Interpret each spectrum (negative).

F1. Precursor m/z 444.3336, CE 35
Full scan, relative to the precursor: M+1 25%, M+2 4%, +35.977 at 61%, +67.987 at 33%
- (255.232,999) (C16H31O2-)
ID: The ion is C24H46NO6-. A better scan would help confirm this. tR 10.0 min.

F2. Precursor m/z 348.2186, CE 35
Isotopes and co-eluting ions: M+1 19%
- (100.933,84)
- (102.055,157) (C4H8NO2-)
- (110.072,540)
- (148.814,107)
- (277.180,730) (C17H25O3- (C3H5NO lost))
- (348.216,999) (C20H30NO4- (precursor))
ID: Best ion formula, uncertain: C20H30NO4-. tR 9.9 min.

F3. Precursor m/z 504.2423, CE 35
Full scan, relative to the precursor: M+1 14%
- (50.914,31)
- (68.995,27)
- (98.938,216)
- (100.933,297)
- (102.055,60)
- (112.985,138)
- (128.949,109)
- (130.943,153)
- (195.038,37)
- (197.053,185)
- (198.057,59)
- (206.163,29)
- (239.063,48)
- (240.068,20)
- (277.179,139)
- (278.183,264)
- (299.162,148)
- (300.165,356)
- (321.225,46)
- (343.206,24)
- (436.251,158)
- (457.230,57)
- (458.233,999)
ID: Neutral losses: CH2O2 to 458.233. tR 9.8 min.

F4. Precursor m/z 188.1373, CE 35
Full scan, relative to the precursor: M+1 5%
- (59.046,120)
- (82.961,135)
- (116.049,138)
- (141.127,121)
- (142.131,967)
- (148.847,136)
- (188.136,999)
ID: Best ion formula, uncertain: C10H19O3-. The selected precursor is its M+1 isotope peak. tR 9.8 min.

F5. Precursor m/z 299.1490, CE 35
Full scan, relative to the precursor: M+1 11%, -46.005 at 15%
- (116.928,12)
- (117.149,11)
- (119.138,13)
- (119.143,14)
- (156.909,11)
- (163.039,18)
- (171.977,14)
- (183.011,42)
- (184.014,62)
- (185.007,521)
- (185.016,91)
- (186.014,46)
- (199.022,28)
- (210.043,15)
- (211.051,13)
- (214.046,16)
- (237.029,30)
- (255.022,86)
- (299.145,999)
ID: Best ion formula, uncertain: C16H25O3S-. The selected precursor is its M+2 isotope peak. tR 10.1 min.

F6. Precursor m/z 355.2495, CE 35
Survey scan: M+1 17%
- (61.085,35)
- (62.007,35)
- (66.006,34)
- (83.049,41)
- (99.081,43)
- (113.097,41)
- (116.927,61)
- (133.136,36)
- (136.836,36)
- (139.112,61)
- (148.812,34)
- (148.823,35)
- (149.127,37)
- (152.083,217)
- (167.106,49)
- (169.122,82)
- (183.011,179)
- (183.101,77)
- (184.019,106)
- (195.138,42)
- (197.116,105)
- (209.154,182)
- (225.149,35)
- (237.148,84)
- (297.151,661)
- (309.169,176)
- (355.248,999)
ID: Best ion formula, uncertain: C20H35O5-. tR 9.7 min.

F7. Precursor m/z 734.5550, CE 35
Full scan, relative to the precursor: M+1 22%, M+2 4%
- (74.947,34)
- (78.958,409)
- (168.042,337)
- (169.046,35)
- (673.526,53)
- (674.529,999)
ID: The ion is C39H78N2O8P-. The selected precursor is its M+1 isotope peak. tR 10.3 min.

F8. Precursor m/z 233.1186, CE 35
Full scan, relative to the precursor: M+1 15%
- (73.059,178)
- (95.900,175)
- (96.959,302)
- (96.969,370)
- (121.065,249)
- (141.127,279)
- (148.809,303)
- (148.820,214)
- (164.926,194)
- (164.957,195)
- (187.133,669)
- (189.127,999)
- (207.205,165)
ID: The ion is C14H17O3-. tR 9.7 min.

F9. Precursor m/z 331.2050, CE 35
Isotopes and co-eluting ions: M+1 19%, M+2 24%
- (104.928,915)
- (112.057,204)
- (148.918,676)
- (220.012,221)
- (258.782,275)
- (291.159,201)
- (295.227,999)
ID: Best ion formula, uncertain: C18H32ClO3-. Much of the strong signal is not assigned to this ion. tR 10.4 min.

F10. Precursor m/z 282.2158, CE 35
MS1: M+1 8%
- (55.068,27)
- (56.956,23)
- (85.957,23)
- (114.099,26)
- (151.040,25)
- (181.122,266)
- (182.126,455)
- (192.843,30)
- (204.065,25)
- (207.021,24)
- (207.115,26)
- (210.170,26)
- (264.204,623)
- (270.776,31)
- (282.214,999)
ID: The ion is C17H29O3-. The selected precursor is its M+1 isotope peak. tR 10.2 min.

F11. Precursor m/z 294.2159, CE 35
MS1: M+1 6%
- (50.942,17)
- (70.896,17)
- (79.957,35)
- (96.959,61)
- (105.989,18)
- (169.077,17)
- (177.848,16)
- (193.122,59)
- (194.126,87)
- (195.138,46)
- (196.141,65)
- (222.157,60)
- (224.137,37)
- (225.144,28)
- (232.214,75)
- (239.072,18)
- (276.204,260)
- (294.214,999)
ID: The ion is C18H29O3-. The selected precursor is its M+1 isotope peak. tR 10.2 min.

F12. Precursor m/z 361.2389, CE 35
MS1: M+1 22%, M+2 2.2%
- (83.050,69) (C5H7O-)
- (95.050,22)
- (97.065,27)
- (105.017,52)
- (109.065,54) (C7H9O-)
- (113.060,29)
- (113.096,45) (C7H13O-)
- (119.086,42) (C9H11-)
- (141.055,58) (C7H9O3-)
- (155.013,34)
- (161.079,25)
- (191.143,70) (C13H19O-)
- (199.148,106) (C15H19-)
- (201.164,128) (C15H21-)
- (206.130,28)
- (217.071,234)
- (217.159,35)
- (221.154,23)
- (227.179,32)
- (235.133,999) (C14H19O3-)
- (237.077,20)
- (261.148,48) (C16H21O3-)
- (270.998,24)
- (277.180,46) (C17H25O3- (C5H8O lost))
- (281.226,93) (C21H29- (CH4O4 lost))
- (293.177,50)
- (297.242,78)
- (299.237,120) (C21H31O- (CH2O3 lost))
- (315.105,361)
- (315.135,143)
- (343.226,246) (C22H31O3- (H2O lost))
- (361.237,152) (C22H33O4- (precursor))
ID: C22H33O4-; most likely C22H34O4 as [M-H]-. No structure assigned. Likely class: Fatty Acyls. A better scan would help confirm this. tR 10.0 min.
Ranked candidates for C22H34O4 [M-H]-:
C=CC1CC(=O)C(CC=CCCCC(=O)O)C1C=CC(O)CCCCC (0.19)
C=C(CCCC(=O)O)C1=CC2CC(O)C(C=CC(O)CCCCC)C2C1 (0.07)
CCCCCC(O)C=CC1C=CC(=O)C1CC=CCCCCCC(=O)O (0.04)
O=C(O)CCCCCCC1C(=O)C=CC1C=CC(O)CC1CCCCC1 (0.04)
CCCCCC=CCC1C=CC(=O)C1C=CC(O)CCCCCC(=O)O (0.03)
none of these (0.63)

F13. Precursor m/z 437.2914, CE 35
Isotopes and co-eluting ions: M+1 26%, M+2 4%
- (279.186,24)
- (391.284,999) (C24H39O4- (CH2O2 lost))
ID: The ion is C25H41O6-. A better scan would help confirm this. tR 9.9 min.

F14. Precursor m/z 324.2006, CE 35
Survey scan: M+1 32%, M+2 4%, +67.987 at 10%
- (62.961,264)
- (119.946,488)
- (237.167,999) (C15H25S- (C3H5NO2 lost))
ID: [M-H]- of C18H31NO2S; best candidate, uncertain: S-farnesylcysteine, CC(C)=CCCC(C)=CCCC(C)=CCSCC(N)C(=O)O. A better scan would help confirm this. tR 10.1 min.
Ranked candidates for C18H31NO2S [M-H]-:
S-farnesylcysteine, CC(C)=CCCC(C)=CCCC(C)=CCSCC(N)C(=O)O (0.50)
none of these (0.50)

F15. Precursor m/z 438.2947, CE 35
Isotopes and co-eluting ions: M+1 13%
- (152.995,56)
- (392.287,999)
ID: The ion is C25H41O6-. The selected precursor is its M+1 isotope peak. tR 10.0 min.

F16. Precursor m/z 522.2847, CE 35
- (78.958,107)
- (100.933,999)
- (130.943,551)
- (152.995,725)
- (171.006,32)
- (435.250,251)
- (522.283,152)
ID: The ion is C24H45NO9P-. Much of the strong signal is not assigned to this ion. The spectrum may be mixed. tR 9.9 min.

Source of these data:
Organism: Homo sapiens
Instrument: Thermo Fusion Tribrid Orbitrap
Sample: material: colon biopsy; clinical group: ulcerative colitis; treatment: before FMT-AID; factor: Pre-FMT; sample source: Biopsy
Project: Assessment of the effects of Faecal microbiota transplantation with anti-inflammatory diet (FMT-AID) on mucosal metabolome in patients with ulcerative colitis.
